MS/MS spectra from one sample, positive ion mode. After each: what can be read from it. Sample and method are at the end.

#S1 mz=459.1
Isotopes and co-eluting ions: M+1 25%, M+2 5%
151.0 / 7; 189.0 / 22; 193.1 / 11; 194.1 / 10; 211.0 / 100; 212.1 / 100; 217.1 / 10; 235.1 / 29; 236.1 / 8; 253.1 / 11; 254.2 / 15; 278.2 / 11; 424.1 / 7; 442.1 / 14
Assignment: Tentative composition C20H27O12+. The call may need more than this one scan. RT = 3391 s CE 35.

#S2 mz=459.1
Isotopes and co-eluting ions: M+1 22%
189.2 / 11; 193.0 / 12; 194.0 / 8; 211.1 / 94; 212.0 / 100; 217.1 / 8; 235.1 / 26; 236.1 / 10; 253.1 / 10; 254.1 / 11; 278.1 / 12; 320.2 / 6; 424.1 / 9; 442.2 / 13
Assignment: Tentative composition C20H27O12+. The call may need more than this one scan. (p = 0.70). RT = 3396 s CE 35.

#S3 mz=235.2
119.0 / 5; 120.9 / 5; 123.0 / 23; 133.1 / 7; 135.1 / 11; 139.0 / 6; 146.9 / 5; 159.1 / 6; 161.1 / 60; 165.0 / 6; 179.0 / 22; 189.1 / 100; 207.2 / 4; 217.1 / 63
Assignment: Tentative composition C15H23O2+. The call may need more than this one scan. RT = 3397 s CE 35.

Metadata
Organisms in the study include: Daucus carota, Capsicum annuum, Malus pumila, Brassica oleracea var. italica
MS platform: LTQ-FT (Thermo Fisher Scientific)
Sample: isolate: KDRI2022_SE62_KP015; tissue: fruit; organism: Fragaria x ananassa
Project: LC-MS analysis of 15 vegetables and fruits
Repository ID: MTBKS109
